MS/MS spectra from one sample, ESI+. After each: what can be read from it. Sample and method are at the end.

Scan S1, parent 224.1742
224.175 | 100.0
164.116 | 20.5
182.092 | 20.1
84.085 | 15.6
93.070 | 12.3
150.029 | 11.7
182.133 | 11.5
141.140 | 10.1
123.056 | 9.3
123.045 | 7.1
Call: Small ions: 93.070 C7H9+. No confident formula. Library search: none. Retention time: 3.1 min.

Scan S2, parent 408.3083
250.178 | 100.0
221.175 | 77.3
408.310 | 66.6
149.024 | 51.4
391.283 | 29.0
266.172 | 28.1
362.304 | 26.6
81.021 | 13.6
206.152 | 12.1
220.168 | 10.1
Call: Tentative composition C24H42NO4+. This scan alone may not settle the call. Retention time: 3.2 min.
Peaks: 408.310 precursor | 391.283 C24H39O4+ | 362.304 C23H40NO2+ | 221.175 C11H25O4+ | 149.024 C8H5O3+

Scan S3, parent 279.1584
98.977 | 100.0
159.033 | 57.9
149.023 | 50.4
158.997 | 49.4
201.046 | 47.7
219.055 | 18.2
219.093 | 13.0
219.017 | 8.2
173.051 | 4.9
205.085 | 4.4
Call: Tentative composition C16H23O4+. May be an in-source fragment. Some main peaks are unassigned, so the spectrum may be mixed. Retention time: 3.4 min.

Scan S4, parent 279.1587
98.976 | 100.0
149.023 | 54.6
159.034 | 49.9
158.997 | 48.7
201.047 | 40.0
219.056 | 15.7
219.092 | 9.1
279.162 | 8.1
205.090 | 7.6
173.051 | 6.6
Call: Likely calcium adduct ion: CaC10H27N2O4+. Retention time: 3.9 min.

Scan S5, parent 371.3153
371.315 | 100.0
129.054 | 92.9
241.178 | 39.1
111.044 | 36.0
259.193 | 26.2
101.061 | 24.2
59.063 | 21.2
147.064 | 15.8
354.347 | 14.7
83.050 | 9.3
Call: The ion is C22H43O4+. This scan alone may not settle the call. Retention time: 4.2 min.

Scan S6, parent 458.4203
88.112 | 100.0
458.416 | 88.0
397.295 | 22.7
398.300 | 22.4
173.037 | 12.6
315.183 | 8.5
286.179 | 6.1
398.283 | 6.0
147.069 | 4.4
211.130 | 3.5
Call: Small ions: 88.112 C5H14N+. Ranked ion formulas (unconfirmed): C27H56NO4+ (31% of fragment height). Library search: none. Retention time: 4.2 min.

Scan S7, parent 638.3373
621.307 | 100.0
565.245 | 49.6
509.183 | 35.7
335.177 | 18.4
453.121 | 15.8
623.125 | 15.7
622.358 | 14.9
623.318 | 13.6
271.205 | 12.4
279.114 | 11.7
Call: Tentative composition C33H54NO7P2+. Retention time: 4.7 min.
Peaks: 623.318 C32H51NO7P2+• | 621.307 C33H51O7P2+ | 509.183 C25H35O7P2+ | 453.121 C21H27O7P2+ | 271.205 C19H27O+
Candidates for C33H50O7P2 [M+NH4]+, with the chance of each: CC(C)(C)c1ccc(OP2OCC3(CO2)COP(=O)(Oc2ccc(C(C)(C)C)cc2C(C)(C)C)OC3)c(C(C)(C)C)c1: 0.39 | not listed: 0.61

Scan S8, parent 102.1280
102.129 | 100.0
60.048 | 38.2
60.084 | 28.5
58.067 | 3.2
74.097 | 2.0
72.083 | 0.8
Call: Tentative composition C6H16N+. Retention time: 4.9 min.

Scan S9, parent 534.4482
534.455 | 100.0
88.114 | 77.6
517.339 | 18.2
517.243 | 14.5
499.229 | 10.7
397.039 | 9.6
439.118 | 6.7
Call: Tentative composition C33H60NO4+. This scan alone may not settle the call. Retention time: 5.5 min.

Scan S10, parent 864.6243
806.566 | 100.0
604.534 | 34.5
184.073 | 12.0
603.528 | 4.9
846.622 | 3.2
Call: Tentative composition C46H88NO13+. What was isolated is the M+2 isotope of that ion. Retention time: 5.9 min.

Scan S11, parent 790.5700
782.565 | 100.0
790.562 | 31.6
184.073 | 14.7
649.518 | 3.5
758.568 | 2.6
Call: Tentative composition C46H81NO7P+. Some main peaks are unassigned, so the spectrum may be mixed. Retention time: 6.1 min.

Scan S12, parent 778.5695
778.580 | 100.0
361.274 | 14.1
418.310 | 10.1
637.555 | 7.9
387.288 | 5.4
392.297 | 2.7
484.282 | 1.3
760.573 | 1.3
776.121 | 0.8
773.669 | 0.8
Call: Tentatively the lipid PE O-40:6 (C45H80NO7P, [M+H]+). Retention time: 7.3 min.
Peaks: 778.580 precursor | 637.555 C43H73O3+ | 484.282 C25H43NO6P+ | 392.297 C27H38NO+ | 387.288 C25H39O3+ | 361.274 C23H37O3+

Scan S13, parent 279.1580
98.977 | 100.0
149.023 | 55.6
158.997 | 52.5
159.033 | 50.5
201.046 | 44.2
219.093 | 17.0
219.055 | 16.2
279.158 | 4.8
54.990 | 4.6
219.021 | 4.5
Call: Likely calcium adduct ion: CaC10H27N2O4+. Retention time: 7.6 min.

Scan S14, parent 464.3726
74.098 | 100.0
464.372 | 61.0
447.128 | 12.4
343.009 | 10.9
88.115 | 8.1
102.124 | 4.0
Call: Tentative composition C28H50NO4+. This scan alone may not settle the call. Retention time: 8.1 min.

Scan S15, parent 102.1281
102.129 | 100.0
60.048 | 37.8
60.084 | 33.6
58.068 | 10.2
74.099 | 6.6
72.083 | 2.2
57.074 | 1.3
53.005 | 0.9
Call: Tentative composition C6H16N+. Retention time: 8.4 min.

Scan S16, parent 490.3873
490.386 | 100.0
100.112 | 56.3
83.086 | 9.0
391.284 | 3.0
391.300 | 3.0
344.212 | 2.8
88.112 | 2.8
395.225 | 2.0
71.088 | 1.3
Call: Ranked ion formulas (unconfirmed): C30H52NO4+ (79% of fragment height). Top candidate: [M+H]+ of C30H51NO4. Under C30H52NO4+: fragment formulas: 391.300 C28H39O+, 391.284 C24H39O4+, 100.112 C6H14N+, 88.112 C5H14N+, 83.086 C6H11+. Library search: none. Retention time: 8.7 min.

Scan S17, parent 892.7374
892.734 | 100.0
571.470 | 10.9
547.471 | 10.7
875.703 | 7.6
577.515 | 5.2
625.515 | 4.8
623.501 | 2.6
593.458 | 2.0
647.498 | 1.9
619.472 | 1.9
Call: The ion is C57H98NO6+. Retention time: 9.8 min.

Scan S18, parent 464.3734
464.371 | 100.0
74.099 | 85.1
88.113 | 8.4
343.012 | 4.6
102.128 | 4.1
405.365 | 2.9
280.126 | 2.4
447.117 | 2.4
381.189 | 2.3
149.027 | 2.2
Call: The ion is C28H50NO4+. This scan alone may not settle the call. Retention time: 11.1 min.

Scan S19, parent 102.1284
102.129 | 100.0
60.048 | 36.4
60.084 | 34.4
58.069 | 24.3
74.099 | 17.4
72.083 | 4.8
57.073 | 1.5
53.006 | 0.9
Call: Tentative composition C6H16N+. Some main peaks are unassigned, so the spectrum may be mixed. Retention time: 11.3 min.

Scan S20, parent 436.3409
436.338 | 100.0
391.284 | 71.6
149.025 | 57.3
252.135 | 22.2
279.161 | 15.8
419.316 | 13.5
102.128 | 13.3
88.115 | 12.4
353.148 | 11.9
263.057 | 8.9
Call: Precursor loses NH3 to 419.316, C2H7N to 391.284. Small ions: 102.128 C6H16N+. No confident formula. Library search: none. Retention time: 11.4 min.

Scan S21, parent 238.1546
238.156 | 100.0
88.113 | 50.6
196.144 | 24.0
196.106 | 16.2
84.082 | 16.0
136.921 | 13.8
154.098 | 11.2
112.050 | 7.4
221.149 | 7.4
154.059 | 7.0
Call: Tentative composition C12H20N3O2+. This ion alone may not settle the call. Retention time: 17.9 min.
Peaks: 238.156 precursor | 196.144 C10H18N3O+ | 154.098 C7H12N3O+ | 112.050 C4H6N3O+ | 88.113 C5H14N+

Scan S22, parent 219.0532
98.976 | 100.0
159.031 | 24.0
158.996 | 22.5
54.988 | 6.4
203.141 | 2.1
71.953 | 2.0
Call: Likely metal adduct ion. Retention time: 18.0 min.

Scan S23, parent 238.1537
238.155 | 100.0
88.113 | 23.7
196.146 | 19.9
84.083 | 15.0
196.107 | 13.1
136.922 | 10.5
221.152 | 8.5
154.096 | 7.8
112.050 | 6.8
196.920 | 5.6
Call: Precursor loses C3H6 to 196.107. Small ions: 112.050 C4H6N3O+. No confident formula. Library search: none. Retention time: 18.1 min.

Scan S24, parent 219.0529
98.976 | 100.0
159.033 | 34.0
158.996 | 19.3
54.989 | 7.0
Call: Likely metal adduct ion. Retention time: 18.2 min.

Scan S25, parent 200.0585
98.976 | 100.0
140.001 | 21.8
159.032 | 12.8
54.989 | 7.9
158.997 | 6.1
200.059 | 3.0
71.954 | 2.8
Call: Likely calcium adduct ion: CaC7H14NO3+. Retention time: 18.2 min.

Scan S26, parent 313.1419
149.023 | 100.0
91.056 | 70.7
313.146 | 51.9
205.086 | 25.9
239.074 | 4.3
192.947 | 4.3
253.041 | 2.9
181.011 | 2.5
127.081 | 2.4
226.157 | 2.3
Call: Likely Benzyl butyl phthalate, CCCCOC(=O)c1ccccc1C(=O)OCc1ccccc1 or a close isomer (C19H20O4, [M+H]+). Likely class: Benzene and substituted derivatives. This scan alone may not settle the call. Retention time: 18.4 min.
Peaks: 313.146 precursor | 205.086 C12H13O3+ | 149.023 C8H5O3+
Candidates for C19H20O4 [M+H]+, with the chance of each: Benzyl butyl phthalate, CCCCOC(=O)c1ccccc1C(=O)OCc1ccccc1: 0.74 | not listed: 0.26

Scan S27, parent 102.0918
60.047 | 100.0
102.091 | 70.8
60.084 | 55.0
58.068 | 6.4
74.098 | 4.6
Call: Tentative composition C5H12NO+. Retention time: 18.4 min.

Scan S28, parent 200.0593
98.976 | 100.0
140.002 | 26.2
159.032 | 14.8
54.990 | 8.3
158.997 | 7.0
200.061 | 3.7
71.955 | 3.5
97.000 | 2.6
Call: Likely calcium adduct ion: CaC7H14NO3+. Retention time: 18.4 min.

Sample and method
Organism: Homo sapiens
Study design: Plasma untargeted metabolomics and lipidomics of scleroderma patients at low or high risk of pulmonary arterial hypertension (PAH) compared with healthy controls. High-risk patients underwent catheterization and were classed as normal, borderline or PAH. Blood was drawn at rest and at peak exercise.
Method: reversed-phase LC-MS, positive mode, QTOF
Material: plasma
Clinical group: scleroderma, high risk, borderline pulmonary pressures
Treatment: peak exercise
Dataset: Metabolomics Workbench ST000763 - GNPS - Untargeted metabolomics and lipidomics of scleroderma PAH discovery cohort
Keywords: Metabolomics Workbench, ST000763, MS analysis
